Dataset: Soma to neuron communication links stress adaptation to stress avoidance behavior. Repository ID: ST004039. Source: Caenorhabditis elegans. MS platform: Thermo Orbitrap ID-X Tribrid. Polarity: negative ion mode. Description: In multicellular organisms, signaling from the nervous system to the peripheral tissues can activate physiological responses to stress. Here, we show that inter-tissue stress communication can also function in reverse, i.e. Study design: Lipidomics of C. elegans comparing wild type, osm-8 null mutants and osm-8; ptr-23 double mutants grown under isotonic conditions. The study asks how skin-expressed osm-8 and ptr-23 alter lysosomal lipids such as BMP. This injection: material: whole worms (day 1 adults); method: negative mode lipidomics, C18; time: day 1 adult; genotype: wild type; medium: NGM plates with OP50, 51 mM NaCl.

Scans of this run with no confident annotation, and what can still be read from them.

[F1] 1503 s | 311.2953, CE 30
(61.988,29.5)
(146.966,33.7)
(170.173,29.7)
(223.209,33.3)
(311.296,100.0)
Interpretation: Tentative composition C20H39O2-. A better scan would help confirm this. The spectrum may be mixed.

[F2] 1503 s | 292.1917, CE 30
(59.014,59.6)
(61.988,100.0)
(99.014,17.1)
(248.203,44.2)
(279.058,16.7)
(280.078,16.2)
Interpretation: Tentative composition C17H26NO3-. This ion alone may not settle the call. (p = 0.68) The spectrum may be mixed.
Fragment ions: 59.014 = C2H3O2- | 248.203 = C16H26NO-

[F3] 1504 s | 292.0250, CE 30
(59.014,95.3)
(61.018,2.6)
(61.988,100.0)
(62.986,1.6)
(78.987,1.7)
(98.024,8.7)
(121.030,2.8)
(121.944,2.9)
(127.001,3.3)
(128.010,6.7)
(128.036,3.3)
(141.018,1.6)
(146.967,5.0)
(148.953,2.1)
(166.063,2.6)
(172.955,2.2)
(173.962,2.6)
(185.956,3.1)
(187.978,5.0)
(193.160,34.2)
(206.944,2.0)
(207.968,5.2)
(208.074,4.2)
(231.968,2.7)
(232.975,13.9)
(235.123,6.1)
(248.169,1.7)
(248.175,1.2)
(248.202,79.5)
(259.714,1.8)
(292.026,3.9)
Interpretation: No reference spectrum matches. Formula: undetermined. The spectrum may be mixed.

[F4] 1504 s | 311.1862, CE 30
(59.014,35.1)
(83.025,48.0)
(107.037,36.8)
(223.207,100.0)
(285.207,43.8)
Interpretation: Tentative composition C17H27O5-. (p = 0.72) The spectrum may be mixed.
Fragment ions: 59.014 = C2H3O2- | 223.207 = C15H27O-

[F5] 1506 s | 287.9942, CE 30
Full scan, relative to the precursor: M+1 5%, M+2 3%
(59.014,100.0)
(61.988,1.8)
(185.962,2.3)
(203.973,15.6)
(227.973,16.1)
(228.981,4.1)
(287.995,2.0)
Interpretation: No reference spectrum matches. Ranked ion formulas (unconfirmed): C8H8N3O5P2- 0.65. The first would be C8H9N3O5P2 as [M-H]-. If C8H8N3O5P2-: main product ions: 227.973 C6H4N3O3P2-, 203.973 C4H4N3O3P2-, 59.014 C2H3O2-. Precursor loses C2H4O2 to 227.973.

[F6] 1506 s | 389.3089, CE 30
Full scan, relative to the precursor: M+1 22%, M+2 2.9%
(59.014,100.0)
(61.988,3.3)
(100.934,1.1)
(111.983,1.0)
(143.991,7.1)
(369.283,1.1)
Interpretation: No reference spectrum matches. Ranked ion formulas (unconfirmed): C22H45O3S- 0.54. The first would be C22H46O3S as [M-H]-.

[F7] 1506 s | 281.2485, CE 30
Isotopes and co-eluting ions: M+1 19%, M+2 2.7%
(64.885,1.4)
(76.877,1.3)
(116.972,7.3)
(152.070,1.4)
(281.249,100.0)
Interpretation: Tentative composition C18H33O2-. A better scan would help confirm this.

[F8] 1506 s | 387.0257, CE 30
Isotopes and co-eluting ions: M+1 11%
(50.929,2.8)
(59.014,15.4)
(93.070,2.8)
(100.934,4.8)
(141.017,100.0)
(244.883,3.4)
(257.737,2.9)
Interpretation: Reads as salt cluster ion (C10H15O10Na4-). (p = 0.86)

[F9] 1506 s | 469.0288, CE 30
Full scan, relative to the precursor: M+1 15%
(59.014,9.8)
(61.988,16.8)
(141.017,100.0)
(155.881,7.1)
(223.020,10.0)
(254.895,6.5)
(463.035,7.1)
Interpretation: Reads as salt cluster ion (C12H18O12Na5-). (p = 0.92)

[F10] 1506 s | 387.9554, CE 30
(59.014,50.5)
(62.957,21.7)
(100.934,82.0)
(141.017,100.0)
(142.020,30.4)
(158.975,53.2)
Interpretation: Likely inorganic or metal-containing ion. A better scan would help confirm this. (p = 0.78) The spectrum may be mixed.

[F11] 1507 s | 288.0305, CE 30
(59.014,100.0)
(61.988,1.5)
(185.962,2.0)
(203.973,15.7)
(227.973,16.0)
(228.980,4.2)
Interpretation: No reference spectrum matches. Ranked ion formulas (unconfirmed): C7H15NO7PS- 0.11. The spectrum may be mixed.

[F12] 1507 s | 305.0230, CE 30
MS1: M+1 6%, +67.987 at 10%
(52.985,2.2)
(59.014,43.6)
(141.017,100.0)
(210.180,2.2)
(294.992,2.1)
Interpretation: Reads as salt cluster ion (C8H12O8Na3-). A better scan would help confirm this. (p = 0.94)

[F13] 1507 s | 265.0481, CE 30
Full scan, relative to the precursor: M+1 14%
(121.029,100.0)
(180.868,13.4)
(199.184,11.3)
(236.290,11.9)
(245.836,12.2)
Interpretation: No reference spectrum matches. Ranked ion formulas (unconfirmed): C9H14O7P- 0.81. The first would be C9H15O7P as [M-H]-.

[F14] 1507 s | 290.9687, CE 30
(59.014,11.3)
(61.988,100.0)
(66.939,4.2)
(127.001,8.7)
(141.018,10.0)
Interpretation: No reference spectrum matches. Ranked ion formulas (unconfirmed): C8H5Cl2N4O4- 0.20.

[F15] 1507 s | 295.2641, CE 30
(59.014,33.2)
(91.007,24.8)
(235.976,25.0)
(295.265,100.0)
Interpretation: Tentative composition C19H35O2-. A better scan would help confirm this. The spectrum may be mixed.

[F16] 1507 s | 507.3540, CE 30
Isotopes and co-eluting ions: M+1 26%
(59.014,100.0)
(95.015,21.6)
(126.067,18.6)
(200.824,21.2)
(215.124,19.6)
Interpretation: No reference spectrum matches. Formula: undetermined.
